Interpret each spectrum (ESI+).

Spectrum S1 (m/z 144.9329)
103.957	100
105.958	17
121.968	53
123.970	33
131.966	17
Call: Reads as inorganic or metal-containing ion. Confidence 0.80. Eluted at 493 s.

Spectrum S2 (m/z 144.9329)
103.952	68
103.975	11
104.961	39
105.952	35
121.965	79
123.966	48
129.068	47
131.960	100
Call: Reads as inorganic or metal-containing ion. Confidence 0.80. Eluted at 495 s.

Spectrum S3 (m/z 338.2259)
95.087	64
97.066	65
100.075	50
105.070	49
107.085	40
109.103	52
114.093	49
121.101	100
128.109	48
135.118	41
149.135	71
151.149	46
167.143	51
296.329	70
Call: Low-mass fragments fit 149.135 C11H17+, 135.118 C10H15+, 109.103 C8H13+, 95.087 C7H11+. Eluted at 496 s.

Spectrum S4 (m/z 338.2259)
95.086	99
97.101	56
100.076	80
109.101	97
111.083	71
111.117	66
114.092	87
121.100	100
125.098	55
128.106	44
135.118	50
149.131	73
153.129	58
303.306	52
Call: Low-mass fragments fit 135.118 C10H15+, 111.117 C8H15+, 97.101 C7H13+, 95.086 C7H11+. Eluted at 497 s.

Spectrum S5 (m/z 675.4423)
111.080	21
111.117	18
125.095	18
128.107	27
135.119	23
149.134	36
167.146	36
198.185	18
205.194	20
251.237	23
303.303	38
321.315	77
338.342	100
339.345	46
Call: Low-mass fragments fit 149.134 C11H17+, 135.119 C10H15+, 111.117 C8H15+. Eluted at 497 s.

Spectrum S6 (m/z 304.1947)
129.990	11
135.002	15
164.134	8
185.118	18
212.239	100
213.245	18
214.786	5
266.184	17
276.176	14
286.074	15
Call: Formula candidates: C15H30NO3S+ 0.09. Eluted at 502 s.

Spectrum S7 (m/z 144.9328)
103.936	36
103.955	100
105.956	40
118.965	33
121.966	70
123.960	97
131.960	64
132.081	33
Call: Reads as inorganic or metal-containing ion. Confidence 0.80. Eluted at 510 s.

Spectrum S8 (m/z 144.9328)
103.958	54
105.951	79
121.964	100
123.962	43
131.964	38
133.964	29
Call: Reads as inorganic or metal-containing ion. Confidence 0.80. Eluted at 511 s.

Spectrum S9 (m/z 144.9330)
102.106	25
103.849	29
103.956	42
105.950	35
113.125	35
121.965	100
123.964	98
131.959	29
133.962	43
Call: Reads as inorganic or metal-containing ion. Confidence 0.80. Eluted at 513 s.

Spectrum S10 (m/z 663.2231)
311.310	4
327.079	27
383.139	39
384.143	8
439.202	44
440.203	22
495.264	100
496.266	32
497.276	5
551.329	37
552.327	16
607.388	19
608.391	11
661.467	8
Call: Unknown. Eluted at 516 s.

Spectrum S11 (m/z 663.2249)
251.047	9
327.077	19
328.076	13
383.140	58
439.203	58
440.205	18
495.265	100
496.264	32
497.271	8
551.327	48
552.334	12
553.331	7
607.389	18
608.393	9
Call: Unknown. Eluted at 517 s.

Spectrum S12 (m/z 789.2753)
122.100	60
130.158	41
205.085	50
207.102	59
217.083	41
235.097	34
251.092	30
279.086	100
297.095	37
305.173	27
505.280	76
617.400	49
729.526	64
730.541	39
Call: Low-mass fragments fit 130.158 C8H20N+. Eluted at 523 s.

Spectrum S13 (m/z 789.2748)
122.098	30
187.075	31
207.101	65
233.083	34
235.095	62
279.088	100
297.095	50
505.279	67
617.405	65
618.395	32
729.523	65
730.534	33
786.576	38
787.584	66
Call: Low-mass fragments fit 122.098 C8H12N+. Eluted at 525 s.

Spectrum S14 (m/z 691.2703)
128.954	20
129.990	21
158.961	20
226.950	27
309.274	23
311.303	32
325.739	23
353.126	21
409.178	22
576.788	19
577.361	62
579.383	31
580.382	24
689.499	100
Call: Tentative composition C36H44NaO12+. Much of the strong signal is not assigned to this ion. Eluted at 529 s.

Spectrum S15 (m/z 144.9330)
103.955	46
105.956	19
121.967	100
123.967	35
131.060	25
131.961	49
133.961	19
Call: Reads as inorganic or metal-containing ion. Confidence 0.80. Eluted at 531 s.

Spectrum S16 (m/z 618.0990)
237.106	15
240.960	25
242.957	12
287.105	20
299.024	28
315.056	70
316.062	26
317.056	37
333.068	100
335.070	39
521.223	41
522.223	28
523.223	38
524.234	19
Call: Tentative composition C29H27Cl3N3O6+. This scan alone may not settle the call. Confidence 0.72. Eluted at 540 s.
Candidates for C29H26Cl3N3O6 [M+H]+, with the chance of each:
- CC(C)(O)c1onc(-c2c(Cl)cccc2Cl)c1COc1ccc(C2(O)CCN(c3ccc(C(=O)O)cn3)C2)c(Cl)c1 13%
- CC(C)(O)c1onc(-c2cccc(Cl)c2Cl)c1COc1ccc(C2(O)CCN(c3ccc(C(=O)O)cn3)C2)c(Cl)c1 11%
- none of these 76%
Assigned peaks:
- 242.957 C5H5Cl2N2O5+

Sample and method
Mass spectrometer: maXis
Study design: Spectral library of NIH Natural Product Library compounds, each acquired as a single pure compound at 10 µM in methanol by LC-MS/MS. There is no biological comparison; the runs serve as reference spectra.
Method: Bruker maXis qTOF, positive ESI, C18 reversed phase LC-MS/MS
Run type: standard
Material: natural product library compound MLS001146603
Study: NIH Natural Products Library
